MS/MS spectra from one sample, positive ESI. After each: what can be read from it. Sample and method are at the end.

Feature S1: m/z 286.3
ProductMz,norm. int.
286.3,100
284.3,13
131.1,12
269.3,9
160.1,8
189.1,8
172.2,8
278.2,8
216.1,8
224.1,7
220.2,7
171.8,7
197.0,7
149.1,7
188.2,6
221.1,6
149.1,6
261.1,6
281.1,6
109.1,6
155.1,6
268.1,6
Tentative composition C18H40NO+. This scan alone may not settle the call. Eluted at 475 s.

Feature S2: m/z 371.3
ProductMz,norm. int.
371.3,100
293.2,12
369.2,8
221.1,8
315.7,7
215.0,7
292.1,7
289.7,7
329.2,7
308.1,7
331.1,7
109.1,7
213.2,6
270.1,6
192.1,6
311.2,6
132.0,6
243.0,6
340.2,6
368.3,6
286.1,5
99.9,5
Tentative composition C24H35O3+. This scan alone may not settle the call. Eluted at 475 s.

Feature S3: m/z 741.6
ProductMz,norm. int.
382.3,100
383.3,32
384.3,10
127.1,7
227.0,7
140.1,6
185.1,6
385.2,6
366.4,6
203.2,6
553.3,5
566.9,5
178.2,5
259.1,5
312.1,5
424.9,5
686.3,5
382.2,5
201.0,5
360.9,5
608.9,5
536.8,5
Tentative composition C48H82N2NaO2+. This ion alone may not settle the call. Eluted at 574 s.

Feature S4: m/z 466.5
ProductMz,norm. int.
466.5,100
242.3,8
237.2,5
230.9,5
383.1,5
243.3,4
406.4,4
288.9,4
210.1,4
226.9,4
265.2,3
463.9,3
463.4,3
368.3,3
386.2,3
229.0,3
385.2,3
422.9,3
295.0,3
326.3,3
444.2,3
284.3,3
Tentative composition C32H68N+. This scan alone may not settle the call. Eluted at 577 s.

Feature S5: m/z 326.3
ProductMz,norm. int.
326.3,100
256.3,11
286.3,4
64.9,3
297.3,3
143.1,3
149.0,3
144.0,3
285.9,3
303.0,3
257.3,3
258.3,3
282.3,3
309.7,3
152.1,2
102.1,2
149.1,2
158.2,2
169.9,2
[M+H]+ of C21H43NO; a weak lead is amylamine-C16:0, CCCCCCCCCCCCCCCC(=O)NCCCCC or something close to it. Eluted at 583 s.

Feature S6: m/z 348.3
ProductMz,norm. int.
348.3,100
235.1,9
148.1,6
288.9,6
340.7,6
The ion is C21H43NNaO+. This ion alone may not settle the call. Eluted at 585 s.

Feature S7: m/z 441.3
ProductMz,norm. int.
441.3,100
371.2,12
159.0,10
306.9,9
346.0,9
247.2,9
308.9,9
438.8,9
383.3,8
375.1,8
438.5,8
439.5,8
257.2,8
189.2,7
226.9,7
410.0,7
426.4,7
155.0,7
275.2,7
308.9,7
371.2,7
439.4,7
Tentative composition C27H46NaO3+. This ion alone may not settle the call. Eluted at 596 s.

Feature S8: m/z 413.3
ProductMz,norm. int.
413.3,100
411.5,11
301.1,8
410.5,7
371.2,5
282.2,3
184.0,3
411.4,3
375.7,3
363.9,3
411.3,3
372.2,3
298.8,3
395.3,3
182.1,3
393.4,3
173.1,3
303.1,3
Tentative composition C24H38NaO4+. This scan alone may not settle the call. Eluted at 607 s.

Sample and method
Species: Cyanobacteria
Instrument: maXis
Preparation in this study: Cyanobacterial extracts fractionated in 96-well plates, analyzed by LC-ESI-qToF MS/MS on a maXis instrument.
Sample: method: LC-ESI-qToF MS/MS, maXis
Data set: Cyanobacteria
